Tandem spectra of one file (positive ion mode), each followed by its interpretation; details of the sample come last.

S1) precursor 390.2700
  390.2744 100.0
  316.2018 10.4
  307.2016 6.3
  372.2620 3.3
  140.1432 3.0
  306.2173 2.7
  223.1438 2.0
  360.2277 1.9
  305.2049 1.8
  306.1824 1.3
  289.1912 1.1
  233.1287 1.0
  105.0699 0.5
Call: Fragments with one fitting formula: 140.1432 C9H18N+, 105.0699 C8H9+. Elutes at 7.6 min.

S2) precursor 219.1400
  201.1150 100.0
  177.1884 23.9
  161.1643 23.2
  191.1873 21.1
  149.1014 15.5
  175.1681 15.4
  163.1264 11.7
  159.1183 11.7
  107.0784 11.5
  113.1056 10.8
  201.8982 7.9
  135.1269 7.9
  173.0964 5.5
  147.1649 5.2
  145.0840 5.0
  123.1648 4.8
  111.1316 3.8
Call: Losses from the precursor: C2H4O2 to 159.1183. Elutes at 7.7 min.

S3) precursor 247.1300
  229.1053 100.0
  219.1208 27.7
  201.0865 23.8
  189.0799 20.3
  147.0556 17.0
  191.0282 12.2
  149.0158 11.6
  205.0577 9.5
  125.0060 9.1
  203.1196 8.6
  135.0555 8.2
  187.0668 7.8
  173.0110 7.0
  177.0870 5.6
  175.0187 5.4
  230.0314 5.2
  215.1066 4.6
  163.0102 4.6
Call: The ion is C13H20NaO3+. Another ion of the same compound would help confirm this. Some main peaks are unassigned, so the spectrum may be mixed. Elutes at 7.7 min.

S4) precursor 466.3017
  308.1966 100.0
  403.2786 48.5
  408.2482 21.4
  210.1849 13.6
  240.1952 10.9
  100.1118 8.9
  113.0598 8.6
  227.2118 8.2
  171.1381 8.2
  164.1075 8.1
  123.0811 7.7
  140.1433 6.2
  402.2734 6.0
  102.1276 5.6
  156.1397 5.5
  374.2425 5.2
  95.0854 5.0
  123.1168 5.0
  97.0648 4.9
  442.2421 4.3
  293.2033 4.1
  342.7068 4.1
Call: Fragments with one fitting formula: 171.1381 C10H19O2+, 164.1075 C10H14NO+, 140.1433 C9H18N+, 123.0811 C8H11O+, 113.0598 C6H9O2+, 102.1276 C6H16N+, 100.1118 C6H14N+. Elutes at 7.8 min.

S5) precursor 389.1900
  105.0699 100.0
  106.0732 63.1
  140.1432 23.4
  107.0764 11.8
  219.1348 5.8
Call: Fragments with one fitting formula: 140.1432 C9H18N+, 105.0699 C8H9+. Tentative formulas, best first: C17H29N2O8+ 0.09. Elutes at 7.8 min.

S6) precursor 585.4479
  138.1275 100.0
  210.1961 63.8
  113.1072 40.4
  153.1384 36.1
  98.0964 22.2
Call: Fragments with one fitting formula: 153.1384 C9H17N2+, 138.1275 C9H16N+, 113.1072 C6H13N2+, 98.0964 C6H12N+. Elutes at 7.9 min.

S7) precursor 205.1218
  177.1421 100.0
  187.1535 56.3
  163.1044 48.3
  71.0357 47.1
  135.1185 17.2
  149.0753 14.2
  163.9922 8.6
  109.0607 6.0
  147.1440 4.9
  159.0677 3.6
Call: Tentative composition C13H17O2+. A better scan would help confirm this. Some main peaks are unassigned, so the spectrum may be mixed. Elutes at 8.3 min.

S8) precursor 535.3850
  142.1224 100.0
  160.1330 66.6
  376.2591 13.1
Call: Tentative formulas, best first: C29H51N4O5+ 0.13. Elutes at 8.3 min.

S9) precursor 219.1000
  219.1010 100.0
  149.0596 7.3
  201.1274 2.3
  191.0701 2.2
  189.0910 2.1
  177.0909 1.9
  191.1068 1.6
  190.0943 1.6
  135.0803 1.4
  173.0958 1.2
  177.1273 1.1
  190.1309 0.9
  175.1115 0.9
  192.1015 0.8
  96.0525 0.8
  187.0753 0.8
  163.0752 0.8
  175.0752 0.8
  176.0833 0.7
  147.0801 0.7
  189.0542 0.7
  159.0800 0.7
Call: C13H15O3+; most likely C13H14O3 as [M+H]+. No structure assigned. (p = 0.76). Elutes at 8.9 min.
Assigned peaks: m/z 135.0803 C9H11O+; m/z 147.0801 C10H11O+; m/z 149.0596 C9H9O2+; m/z 159.0800 C11H11O+; m/z 163.0752 C10H11O2+; m/z 173.0958 C12H13O+; m/z 175.0752 C11H11O2+; m/z 175.1115 C12H15O+; m/z 176.0833 C11H12O2+•; m/z 177.0909 C11H13O2+; m/z 187.0753 C12H11O2+; m/z 189.0542 C11H9O3+; m/z 189.0910 C12H13O2+; m/z 191.0701 C11H11O3+; m/z 191.1068 C12H15O2+; m/z 219.1010 precursor

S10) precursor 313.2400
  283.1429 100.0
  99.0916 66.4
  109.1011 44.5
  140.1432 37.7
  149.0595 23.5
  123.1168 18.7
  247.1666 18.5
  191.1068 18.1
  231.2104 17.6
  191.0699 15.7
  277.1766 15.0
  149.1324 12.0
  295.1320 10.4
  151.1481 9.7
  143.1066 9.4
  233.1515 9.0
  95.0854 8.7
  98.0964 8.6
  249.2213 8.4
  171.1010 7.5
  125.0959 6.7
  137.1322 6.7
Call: Fragments with one fitting formula: 151.1481 C11H19+, 149.1324 C11H17+, 140.1432 C9H18N+, 137.1322 C10H17+, 123.1168 C9H15+, 109.1011 C8H13+, 99.0916 C5H11N2+, 98.0964 C6H12N+, 95.0854 C7H11+. Elutes at 9.0 min.

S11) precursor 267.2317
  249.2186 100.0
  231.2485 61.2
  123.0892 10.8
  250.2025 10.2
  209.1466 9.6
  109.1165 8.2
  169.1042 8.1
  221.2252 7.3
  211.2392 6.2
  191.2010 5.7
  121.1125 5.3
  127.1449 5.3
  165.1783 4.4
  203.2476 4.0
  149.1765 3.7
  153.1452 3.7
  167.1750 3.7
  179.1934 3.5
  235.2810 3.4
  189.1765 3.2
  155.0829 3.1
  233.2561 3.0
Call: Tentative composition C17H31O2+. A better scan would help confirm this. Elutes at 9.0 min.

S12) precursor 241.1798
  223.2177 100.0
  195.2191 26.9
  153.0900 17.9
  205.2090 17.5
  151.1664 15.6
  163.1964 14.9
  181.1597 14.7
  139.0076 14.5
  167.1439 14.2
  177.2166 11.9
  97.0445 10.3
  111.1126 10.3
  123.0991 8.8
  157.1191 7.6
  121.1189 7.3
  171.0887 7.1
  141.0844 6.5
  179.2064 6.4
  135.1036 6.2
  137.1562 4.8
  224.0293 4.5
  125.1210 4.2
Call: The ion is C14H25O3+. A better scan would help confirm this. Some main peaks are unassigned, so the spectrum may be mixed. Elutes at 9.1 min.

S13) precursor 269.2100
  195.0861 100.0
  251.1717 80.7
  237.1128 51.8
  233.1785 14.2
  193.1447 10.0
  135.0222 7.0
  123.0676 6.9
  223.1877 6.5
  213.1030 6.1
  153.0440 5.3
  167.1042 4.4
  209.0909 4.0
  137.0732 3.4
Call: The ion is C16H29O3+. A better scan would help confirm this. Some main peaks are unassigned, so the spectrum may be mixed. Elutes at 9.2 min.

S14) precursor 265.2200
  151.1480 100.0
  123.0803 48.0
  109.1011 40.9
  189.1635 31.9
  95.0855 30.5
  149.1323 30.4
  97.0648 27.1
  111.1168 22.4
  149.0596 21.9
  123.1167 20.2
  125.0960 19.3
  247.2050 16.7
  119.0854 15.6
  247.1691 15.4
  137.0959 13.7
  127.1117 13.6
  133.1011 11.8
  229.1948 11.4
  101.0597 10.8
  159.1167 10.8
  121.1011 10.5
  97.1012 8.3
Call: No confident match or formula. Elutes at 9.2 min.

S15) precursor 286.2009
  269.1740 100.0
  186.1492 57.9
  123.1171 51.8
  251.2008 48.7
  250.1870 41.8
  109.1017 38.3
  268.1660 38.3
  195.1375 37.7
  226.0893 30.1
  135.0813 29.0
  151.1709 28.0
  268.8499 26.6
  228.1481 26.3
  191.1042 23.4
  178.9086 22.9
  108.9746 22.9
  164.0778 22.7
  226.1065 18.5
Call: The ion is C15H28NO4+. Elutes at 9.2 min.

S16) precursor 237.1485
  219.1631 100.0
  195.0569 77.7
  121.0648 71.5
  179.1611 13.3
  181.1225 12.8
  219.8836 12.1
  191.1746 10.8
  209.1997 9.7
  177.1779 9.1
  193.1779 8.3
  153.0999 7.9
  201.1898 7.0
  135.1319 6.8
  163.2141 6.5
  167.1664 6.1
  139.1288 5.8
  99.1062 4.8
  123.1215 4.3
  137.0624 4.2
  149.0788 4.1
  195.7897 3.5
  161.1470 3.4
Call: Tentative composition C14H21O3+. A better scan would help confirm this. Some main peaks are unassigned, so the spectrum may be mixed. Elutes at 9.3 min.

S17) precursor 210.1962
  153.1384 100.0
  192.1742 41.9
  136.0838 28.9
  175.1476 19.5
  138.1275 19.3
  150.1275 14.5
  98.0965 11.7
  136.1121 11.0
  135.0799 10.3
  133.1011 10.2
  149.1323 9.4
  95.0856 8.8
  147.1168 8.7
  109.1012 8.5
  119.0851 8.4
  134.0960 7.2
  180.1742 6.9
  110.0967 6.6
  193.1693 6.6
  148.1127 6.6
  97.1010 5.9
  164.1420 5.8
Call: C12H24N3+; most likely C12H23N3 as [M+H]+. No structure assigned. A better scan would help confirm this. (p = 0.79). Elutes at 9.4 min.
Assigned peaks: m/z 95.0856 C7H11+; m/z 97.1010 C7H13+; m/z 98.0965 C6H12N+; m/z 109.1012 C8H13+; m/z 110.0967 C7H12N+; m/z 136.1121 C9H14N+; m/z 138.1275 C9H16N+; m/z 149.1323 C11H17+; m/z 150.1275 C10H16N+; m/z 153.1384 C9H17N2+; m/z 193.1693 C12H21N2+

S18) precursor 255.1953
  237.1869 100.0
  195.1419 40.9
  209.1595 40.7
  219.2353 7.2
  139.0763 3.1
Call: Tentative composition C15H27O3+. Elutes at 9.6 min.

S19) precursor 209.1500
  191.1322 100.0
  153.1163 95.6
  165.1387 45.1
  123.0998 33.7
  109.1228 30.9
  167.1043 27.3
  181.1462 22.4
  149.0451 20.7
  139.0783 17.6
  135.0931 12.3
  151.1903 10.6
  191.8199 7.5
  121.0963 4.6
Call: Losses from the precursor: C3H6 to 167.1043. Elutes at 9.7 min.

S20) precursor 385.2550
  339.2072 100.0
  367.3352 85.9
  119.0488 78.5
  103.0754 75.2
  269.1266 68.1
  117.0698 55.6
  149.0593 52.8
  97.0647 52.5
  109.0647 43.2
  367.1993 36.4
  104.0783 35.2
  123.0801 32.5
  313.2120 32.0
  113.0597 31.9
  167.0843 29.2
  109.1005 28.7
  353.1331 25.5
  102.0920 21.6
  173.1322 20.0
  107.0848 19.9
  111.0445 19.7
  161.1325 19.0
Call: Fragments with one fitting formula: 173.1322 C13H17+, 161.1325 C12H17+, 117.0698 C9H9+, 111.0445 C6H7O2+, 109.1005 C8H13+, 107.0848 C8H11+, 102.0920 C5H12NO+. Elutes at 9.7 min.

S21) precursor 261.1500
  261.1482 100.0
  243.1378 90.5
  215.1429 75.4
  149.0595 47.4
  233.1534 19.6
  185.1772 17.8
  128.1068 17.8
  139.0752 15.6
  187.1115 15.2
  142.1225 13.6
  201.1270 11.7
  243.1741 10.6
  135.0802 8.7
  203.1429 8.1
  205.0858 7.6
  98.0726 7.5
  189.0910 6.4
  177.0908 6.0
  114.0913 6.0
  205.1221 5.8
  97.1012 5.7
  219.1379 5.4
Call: Likely calcium adduct ion: CaC13H23N3+. (p = 0.59). Elutes at 9.7 min.

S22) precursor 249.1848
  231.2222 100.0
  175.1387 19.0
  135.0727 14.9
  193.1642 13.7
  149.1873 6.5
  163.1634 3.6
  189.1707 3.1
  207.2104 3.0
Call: The ion is C16H25O2+. A better scan would help confirm this. Some main peaks are unassigned, so the spectrum may be mixed. Elutes at 9.8 min.

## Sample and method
Organism or sample type: Homo sapiens
MS platform: LTQ Orbitrap Velos
Preparation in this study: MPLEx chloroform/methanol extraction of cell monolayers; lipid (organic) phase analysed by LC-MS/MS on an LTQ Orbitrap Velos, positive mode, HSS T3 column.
Time: 0 h
Treatment: icMERS-CoV infection
Method: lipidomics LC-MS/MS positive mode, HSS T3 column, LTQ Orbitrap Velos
Material: primary human airway epithelial cells
Dataset: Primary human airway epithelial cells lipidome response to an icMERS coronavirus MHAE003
